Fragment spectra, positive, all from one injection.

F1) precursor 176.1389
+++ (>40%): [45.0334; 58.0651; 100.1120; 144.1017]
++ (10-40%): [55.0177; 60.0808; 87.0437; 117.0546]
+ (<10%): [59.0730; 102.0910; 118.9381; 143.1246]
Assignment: Best ion formula, uncertain: C7H18N3O2+. A better scan would help confirm this. The spectrum may be mixed. RT = 6.3 min Energy setting: 50.

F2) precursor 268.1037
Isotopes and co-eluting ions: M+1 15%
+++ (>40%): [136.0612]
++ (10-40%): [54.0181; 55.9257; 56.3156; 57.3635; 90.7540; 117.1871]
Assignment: Best ion formula, uncertain: C10H14N5O4+. RT = 6.3 min Energy setting: 50.
Structure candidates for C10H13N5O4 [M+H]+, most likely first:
2-(hydroxymethyl)-5-(2-imino-1H-purin-9-yl)oxolane-3,4-diol, N=c1nc2c(c[nH]1)ncn2C1OC(CO)C(O)C1O 16%
Adenosine, Nc1ncnc2c1ncn2C1OC(CO)C(O)C1O 6%
2-(6-aminopurin-9-yl)oxane-3,4,5-triol, Nc1ncnc2c1ncn2C1OCC(O)C(O)C1O 4%
other 74%

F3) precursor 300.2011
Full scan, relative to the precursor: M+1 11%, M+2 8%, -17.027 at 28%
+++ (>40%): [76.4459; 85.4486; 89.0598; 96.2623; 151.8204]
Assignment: Best ion formula, uncertain: C12H30NO7+. A better scan would help confirm this. Much of the strong signal is not assigned to this ion. RT = 6.3 min Energy setting: 50.

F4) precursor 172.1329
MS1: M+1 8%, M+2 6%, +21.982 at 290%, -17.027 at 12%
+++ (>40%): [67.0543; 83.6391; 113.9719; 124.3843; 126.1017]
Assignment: Ion formula C9H18NO2+; adduct and structure open. Much of the strong signal is not assigned to this ion. RT = 6.3 min Energy setting: 50.

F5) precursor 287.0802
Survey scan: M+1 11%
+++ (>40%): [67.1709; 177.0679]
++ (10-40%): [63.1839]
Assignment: [M+H]+ of C9H20O6P2, probably CCC1(COP(C)(=O)OC)COP(C)(=O)OC1. Likely class: Organooxygen compounds. A better scan would help confirm this. RT = 6.3 min Energy setting: 50.
Structure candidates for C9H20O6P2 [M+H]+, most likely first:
CCC1(COP(C)(=O)OC)COP(C)(=O)OC1 73%
other 27%

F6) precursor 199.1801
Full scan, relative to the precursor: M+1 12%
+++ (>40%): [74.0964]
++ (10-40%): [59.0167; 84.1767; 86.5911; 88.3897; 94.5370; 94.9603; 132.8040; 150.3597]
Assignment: Ion formula C11H23N2O+; adduct and structure open. Much of the strong signal is not assigned to this ion. RT = 6.3 min Energy setting: 50.

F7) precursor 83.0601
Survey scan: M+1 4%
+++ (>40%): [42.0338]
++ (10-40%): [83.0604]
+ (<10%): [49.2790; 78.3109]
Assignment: Ion formula C4H7N2+; adduct and structure open. A better scan would help confirm this. RT = 6.3 min Energy setting: 50.

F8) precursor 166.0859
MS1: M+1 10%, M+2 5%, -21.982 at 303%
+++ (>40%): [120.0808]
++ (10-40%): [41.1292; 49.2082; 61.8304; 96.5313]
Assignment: Ion C9H12NO2+, likely [M+H]+ of C9H11NO2; structure open. A better scan would help confirm this. RT = 6.3 min Energy setting: 50.
Structure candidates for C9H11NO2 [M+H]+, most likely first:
Phenylalanine, NC(Cc1ccccc1)C(=O)O 13%
other 87%

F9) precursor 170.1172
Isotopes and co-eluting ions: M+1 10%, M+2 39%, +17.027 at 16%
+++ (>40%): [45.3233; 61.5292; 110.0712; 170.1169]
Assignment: Best ion formula, uncertain: C9H16NO2+. A better scan would help confirm this. RT = 6.3 min Energy setting: 50.

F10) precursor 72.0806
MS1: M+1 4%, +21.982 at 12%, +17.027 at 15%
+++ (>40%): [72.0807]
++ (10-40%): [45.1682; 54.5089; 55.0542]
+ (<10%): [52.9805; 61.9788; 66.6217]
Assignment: Ion formula C4H10N+; adduct and structure open. RT = 6.3 min Energy setting: 50.

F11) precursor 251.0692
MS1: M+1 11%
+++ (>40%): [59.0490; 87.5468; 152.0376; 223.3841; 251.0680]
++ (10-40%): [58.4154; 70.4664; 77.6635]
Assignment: Best ion formula, uncertain: C8H15N2O5S+. RT = 6.3 min Energy setting: 50.

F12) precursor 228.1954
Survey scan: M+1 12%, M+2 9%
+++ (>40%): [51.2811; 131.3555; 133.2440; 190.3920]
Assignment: Ion formula C13H26NO2+; adduct and structure open. A better scan would help confirm this. Much of the strong signal is not assigned to this ion. RT = 6.3 min Energy setting: 50.

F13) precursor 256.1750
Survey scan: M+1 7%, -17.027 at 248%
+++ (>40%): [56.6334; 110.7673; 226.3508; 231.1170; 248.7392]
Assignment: Best ion formula, uncertain: C10H26NO6+. Another ion of the same compound would help confirm this. Much of the strong signal is not assigned to this ion. RT = 6.3 min Energy setting: 50.

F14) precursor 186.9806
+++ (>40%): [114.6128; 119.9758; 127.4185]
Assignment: Likely inorganic or metal-containing ion. A better scan would help confirm this. RT = 6.3 min Energy setting: 50.

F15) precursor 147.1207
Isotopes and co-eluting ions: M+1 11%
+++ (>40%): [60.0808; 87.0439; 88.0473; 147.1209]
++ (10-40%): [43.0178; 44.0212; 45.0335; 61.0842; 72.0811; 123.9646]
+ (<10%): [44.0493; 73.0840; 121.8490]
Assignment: Ion formula C7H16NO2+; adduct and structure open. The selected precursor is its M+1 isotope peak. RT = 6.3 min Energy setting: 50.

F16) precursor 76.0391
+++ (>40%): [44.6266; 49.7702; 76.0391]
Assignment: Best ion formula, uncertain: C2H6NO2+. A better scan would help confirm this. RT = 6.3 min Energy setting: 50.

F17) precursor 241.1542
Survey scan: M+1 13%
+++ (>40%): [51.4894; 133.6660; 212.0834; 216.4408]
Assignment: Ion formula C12H21N2O3+; adduct and structure open. A better scan would help confirm this. Much of the strong signal is not assigned to this ion. RT = 6.3 min Energy setting: 50.

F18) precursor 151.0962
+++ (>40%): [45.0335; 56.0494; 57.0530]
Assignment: [M+H]+ of C6H14O4; best candidate, uncertain: Triethylene glycol, OCCOCCOCCO. The spectrum may be mixed. RT = 6.3 min Energy setting: 50.

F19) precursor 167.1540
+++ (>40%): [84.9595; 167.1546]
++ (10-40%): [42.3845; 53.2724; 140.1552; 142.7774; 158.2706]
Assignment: Best ion formula, uncertain: C10H19N2+. A better scan would help confirm this. Much of the strong signal is not assigned to this ion. The spectrum may be mixed. RT = 6.3 min Energy setting: 50.

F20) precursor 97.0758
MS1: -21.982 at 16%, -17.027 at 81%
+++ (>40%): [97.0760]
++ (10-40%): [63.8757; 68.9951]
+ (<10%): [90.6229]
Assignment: Ion formula C5H9N2+; adduct and structure open. A better scan would help confirm this. RT = 6.3 min Energy setting: 50.

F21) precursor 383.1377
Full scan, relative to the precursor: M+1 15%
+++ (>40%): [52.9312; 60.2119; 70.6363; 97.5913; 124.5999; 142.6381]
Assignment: Best ion formula, uncertain: C16H23N4O5S+. A better scan would help confirm this. Much of the strong signal is not assigned to this ion. RT = 6.3 min Energy setting: 50.

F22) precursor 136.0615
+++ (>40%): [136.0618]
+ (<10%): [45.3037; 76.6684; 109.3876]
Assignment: Ion formula C5H6N5+; adduct and structure open. A better scan would help confirm this. RT = 6.3 min Energy setting: 50.

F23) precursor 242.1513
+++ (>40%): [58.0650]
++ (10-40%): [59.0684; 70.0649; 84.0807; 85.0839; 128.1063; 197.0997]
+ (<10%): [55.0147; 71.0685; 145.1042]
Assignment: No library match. Formula: undetermined. Small ions: 84.0807 C5H10N+, 70.0649 C4H8N+, 58.0650 C3H8N+. The spectrum may be mixed. RT = 6.3 min Energy setting: 50.

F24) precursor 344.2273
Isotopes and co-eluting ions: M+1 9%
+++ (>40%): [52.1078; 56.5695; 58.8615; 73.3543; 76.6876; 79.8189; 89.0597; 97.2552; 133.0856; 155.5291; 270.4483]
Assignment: Best ion formula, uncertain: C14H34NO8+. A better scan would help confirm this. Much of the strong signal is not assigned to this ion. RT = 6.3 min Energy setting: 50.

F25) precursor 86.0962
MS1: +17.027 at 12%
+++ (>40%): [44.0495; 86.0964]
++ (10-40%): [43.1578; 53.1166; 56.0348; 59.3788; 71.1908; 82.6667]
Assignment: Ion formula C5H12N+; adduct and structure open. A better scan would help confirm this. RT = 6.3 min Energy setting: 50.

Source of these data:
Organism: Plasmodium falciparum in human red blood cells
Instrument: Thermo Orbitrap Exploris 240
Material: red blood cells
Health: infected
Treatment: vehicle (DMSO)
Time: 12 h
Strain: PfD7-GFP
Sample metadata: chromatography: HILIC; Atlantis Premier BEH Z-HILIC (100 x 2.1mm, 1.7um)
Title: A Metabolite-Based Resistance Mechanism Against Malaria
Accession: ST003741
